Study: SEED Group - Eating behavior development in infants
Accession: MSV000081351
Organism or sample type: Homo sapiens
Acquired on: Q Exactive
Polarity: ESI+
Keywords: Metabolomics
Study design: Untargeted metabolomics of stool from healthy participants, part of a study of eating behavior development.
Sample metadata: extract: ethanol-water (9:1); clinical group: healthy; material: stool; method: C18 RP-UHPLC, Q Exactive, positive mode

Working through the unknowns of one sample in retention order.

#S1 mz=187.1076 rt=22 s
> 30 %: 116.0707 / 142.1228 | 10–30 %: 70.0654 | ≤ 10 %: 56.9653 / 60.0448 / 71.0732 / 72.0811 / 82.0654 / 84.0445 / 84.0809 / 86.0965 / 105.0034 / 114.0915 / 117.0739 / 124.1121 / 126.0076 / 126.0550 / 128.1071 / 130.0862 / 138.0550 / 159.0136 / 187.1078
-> Tentatively Alanyl-proline, CC(N)C(=O)N1CCCC1C(=O)O or a related isomer (C8H14N2O3, [M+H]+). Class: Carboxylic acids and derivatives. (p = 0.51).
Peak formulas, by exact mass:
70.0654: C4H8N+
72.0811: C4H10N+
84.0445: C4H6NO+
114.0915: C6H12NO+
116.0707: C5H10NO2+
126.0550: C6H8NO2+
128.1071: C7H14NO+
187.1078: C8H15N2O3+ precursor
Structure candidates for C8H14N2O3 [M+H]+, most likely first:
51% Alanyl-proline, CC(N)C(=O)N1CCCC1C(=O)O
49% not listed

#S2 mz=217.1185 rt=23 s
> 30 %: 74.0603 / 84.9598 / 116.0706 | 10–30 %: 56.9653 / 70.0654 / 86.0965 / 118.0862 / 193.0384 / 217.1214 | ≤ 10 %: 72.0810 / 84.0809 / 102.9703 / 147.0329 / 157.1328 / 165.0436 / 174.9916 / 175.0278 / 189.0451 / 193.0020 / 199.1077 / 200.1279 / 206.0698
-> C9H17N2O4+; most likely C9H16N2O4 as [M+H]+. No structure assigned. Class: Carboxylic acids and derivatives. This scan alone may not settle the call. (p = 0.93).
Peak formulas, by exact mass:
70.0654: C4H8N+
72.0810: C4H10N+
74.0603: C3H8NO+
84.0809: C5H10N+
86.0965: C5H12N+
116.0706: C5H10NO2+
118.0862: C5H12NO2+
199.1077: C9H15N2O3+
Structure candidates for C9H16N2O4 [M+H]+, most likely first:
42% H-thr-pro-oh, CC(O)C(N)C(=O)N1CCCC1C(=O)O
58% not listed

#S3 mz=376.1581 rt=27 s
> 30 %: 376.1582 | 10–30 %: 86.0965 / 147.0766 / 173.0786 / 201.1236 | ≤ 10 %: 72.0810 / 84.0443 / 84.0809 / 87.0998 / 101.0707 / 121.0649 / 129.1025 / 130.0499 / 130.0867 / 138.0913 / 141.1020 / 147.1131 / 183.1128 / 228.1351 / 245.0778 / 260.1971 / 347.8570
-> Neutral losses: C8H13NO5 to 173.0786. Low-mass fragments fit 147.1131 C6H15N2O2+, 147.0766 C5H11N2O3+, 138.0913 C8H12NO+, 130.0867 C6H12NO2+, 130.0499 C5H8NO3+, 129.1025 C6H13N2O+, 121.0649 C8H9O+, 101.0707 C4H9N2O+, 86.0965 C5H12N+, 84.0809 C5H10N+, 84.0443 C4H6NO+, 72.0810 C4H10N+. Commonly read as 86.0965 (leucine or isoleucine immonium), 84.0809 (lysine or pipecolate immonium), though other structures fit.

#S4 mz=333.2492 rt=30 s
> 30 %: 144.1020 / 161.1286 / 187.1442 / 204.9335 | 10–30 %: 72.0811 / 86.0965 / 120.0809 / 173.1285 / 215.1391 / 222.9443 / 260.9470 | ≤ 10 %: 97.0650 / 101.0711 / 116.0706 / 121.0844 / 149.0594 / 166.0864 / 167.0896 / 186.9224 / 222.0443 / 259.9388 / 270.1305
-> Low-mass fragments fit 173.1285 C8H17N2O2+, 161.1286 C7H17N2O2+, 144.1020 C7H14NO2+, 120.0809 C8H10N+, 116.0706 C5H10NO2+, 101.0711 C4H9N2O+, 97.0650 C6H9O+, 86.0965 C5H12N+, 72.0811 C4H10N+. Commonly read as 120.0809 (phenylalanine immonium), 86.0965 (leucine or isoleucine immonium), though other structures fit.

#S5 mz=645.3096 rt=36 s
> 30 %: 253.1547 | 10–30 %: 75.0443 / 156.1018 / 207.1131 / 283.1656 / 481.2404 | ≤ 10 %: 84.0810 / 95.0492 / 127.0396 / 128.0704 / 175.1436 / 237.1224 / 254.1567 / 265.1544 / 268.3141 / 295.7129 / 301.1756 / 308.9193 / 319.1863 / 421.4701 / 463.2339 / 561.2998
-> Low-mass fragments fit 156.1018 C8H14NO2+, 75.0443 C3H7O2+.

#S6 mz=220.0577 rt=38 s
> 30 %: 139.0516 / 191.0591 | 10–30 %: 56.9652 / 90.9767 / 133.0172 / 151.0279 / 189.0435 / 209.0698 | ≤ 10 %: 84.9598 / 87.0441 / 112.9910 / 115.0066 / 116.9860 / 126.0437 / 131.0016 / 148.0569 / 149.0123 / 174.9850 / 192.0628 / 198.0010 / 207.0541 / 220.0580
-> Ion formula probably C9H11NNaO4+. Another ion of the same compound would help confirm this.

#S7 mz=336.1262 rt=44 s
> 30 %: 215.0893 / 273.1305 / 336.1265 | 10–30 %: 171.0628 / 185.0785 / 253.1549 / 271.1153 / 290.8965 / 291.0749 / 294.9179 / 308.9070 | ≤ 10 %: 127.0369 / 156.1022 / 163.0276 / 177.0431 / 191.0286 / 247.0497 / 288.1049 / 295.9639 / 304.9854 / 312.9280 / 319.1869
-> Likely calcium adduct ion: CaC11H26N3O4S+. (p = 0.55)

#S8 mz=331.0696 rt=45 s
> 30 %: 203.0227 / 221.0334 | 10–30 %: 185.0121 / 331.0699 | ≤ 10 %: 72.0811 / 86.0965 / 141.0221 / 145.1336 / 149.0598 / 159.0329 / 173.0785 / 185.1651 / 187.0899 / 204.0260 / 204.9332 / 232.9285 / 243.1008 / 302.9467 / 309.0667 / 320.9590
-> Neutral losses: C6H10O4 to 185.0121. Low-mass fragments fit 86.0965 C5H12N+.

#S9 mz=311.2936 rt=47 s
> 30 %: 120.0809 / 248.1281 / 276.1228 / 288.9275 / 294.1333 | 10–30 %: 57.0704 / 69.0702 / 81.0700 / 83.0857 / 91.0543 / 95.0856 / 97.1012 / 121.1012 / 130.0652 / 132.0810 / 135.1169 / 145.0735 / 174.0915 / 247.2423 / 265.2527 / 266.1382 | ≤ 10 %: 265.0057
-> Neutral losses: C2H6O to 265.2527. Low-mass fragments fit 97.1012 C7H13+, 95.0856 C7H11+, 91.0543 C7H7+, 83.0857 C6H11+, 81.0700 C6H9+, 69.0702 C5H9+, 57.0704 C4H9+.

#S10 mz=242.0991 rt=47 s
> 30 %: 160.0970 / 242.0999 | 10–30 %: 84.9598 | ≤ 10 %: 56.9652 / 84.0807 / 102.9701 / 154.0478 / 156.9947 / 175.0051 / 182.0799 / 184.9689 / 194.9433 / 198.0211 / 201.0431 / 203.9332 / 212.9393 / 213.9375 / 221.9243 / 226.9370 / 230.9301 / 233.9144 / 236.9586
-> Ion formula probably C9H17NNaO5+. Another ion of the same compound would help confirm this.

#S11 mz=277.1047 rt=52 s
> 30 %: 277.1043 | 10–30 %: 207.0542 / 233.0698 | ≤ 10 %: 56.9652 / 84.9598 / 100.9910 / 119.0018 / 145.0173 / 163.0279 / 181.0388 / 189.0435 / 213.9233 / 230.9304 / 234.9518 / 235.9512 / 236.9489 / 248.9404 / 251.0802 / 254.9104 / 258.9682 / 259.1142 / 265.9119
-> Ion formula probably C10H22KO6+. Another ion of the same compound would help confirm this.

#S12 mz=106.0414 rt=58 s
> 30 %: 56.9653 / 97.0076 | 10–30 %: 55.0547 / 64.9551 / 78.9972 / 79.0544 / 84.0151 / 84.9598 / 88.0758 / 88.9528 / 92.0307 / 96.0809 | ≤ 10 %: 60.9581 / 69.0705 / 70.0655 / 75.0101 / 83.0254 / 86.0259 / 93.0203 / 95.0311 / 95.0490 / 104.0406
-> Low-mass fragments fit 70.0655 C4H8N+, 55.0547 C4H7+.

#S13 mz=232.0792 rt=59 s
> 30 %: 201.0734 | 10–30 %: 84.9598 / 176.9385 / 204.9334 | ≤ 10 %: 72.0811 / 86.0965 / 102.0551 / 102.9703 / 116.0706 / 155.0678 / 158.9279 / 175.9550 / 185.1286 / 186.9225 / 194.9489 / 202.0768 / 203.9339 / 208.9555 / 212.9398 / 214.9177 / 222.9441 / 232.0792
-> Ion formula probably C7H15NNaO6+. Another ion of the same compound would help confirm this.

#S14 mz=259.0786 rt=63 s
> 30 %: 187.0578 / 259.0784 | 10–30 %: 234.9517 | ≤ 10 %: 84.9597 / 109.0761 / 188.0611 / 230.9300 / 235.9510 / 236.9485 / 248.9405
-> Low-mass fragments fit 109.0761 C6H9N2+. Ranked ion formulas (unconfirmed): C15H15O2S+ 0.14.

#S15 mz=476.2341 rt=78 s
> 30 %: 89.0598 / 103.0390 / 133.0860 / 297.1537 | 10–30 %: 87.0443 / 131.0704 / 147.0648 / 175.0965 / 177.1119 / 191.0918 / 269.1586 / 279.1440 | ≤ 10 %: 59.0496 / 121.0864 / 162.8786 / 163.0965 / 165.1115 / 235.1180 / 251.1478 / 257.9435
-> Ion formula probably C18H38NO13+. (p = 0.71).
Peak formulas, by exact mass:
87.0443: C4H7O2+
89.0598: C4H9O2+
103.0390: C4H7O3+
131.0704: C6H11O3+
147.0648: C6H11O4+
163.0965: C7H15O4+
175.0965: C8H15O4+
177.1119: C8H17O4+
191.0918: C8H15O5+
269.1586: C11H25O7+
279.1440: C12H23O7+
297.1537: C12H25O8+
Structure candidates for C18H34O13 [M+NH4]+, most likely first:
12% O=C(O)COCCOCCOCCOCCOCCOC1OC(CO)C(O)C(O)C1O (in silico)
88% not listed

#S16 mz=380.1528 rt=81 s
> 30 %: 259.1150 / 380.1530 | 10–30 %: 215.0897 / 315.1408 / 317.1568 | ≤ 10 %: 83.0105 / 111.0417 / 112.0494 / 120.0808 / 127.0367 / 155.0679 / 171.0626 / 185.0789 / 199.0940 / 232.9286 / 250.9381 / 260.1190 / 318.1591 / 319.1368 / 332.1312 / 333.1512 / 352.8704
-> Low-mass fragments fit 120.0808 C8H10N+. Ranked ion formulas (unconfirmed): C13H27NNaO10+ 0.21.

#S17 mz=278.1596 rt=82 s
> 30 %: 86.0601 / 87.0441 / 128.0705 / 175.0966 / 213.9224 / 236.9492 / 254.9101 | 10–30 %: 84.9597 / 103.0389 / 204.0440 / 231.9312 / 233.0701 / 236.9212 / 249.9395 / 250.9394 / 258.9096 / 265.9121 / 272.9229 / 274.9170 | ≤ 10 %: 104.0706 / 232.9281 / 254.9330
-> Ion formula probably C12H24NO6+. Some main peaks are unassigned, so the spectrum may be mixed.

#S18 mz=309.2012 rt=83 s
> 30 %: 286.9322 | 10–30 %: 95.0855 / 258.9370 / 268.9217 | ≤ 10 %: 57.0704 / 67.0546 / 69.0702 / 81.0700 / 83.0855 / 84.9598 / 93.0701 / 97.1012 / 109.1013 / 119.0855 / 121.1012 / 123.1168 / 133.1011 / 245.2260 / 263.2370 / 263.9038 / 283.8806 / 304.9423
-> Low-mass fragments fit 97.1012 C7H13+, 95.0855 C7H11+, 83.0855 C6H11+, 81.0700 C6H9+, 69.0702 C5H9+.

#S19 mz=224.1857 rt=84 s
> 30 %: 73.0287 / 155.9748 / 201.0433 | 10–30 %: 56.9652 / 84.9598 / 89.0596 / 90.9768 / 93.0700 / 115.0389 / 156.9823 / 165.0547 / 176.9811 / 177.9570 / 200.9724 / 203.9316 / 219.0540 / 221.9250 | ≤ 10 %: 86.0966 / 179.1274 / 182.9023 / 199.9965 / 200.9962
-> Ion formula probably C10H26NO4+. The call may need more than this one scan.

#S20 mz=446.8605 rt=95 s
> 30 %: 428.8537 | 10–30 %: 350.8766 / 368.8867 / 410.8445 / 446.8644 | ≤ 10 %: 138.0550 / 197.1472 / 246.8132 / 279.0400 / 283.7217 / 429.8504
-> Likely inorganic or metal-containing ion. (p = 0.80)

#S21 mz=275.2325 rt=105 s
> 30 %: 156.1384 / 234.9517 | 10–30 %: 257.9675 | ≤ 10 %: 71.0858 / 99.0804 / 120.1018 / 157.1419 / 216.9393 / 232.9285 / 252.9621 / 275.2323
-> C14H31N2O3+; most likely C14H31N2O3 as [M]+. No structure assigned. Some main peaks are unassigned, so the spectrum may be mixed.

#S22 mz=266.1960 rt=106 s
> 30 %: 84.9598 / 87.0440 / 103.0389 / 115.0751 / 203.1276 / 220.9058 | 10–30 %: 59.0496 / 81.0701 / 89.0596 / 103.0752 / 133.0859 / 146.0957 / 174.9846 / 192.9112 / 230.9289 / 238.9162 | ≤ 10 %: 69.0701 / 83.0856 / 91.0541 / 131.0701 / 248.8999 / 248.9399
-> Ion formula probably C12H28NO5+. (p = 0.62).
Peak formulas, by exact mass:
59.0496: C3H7O+
69.0701: C5H9+
81.0701: C6H9+
83.0856: C6H11+
87.0440: C4H7O2+
89.0596: C4H9O2+
91.0541: C7H7+
103.0389: C4H7O3+
103.0752: C5H11O2+
115.0751: C6H11O2+
131.0701: C6H11O3+
146.0957: C10H12N+
203.1276: C10H19O4+
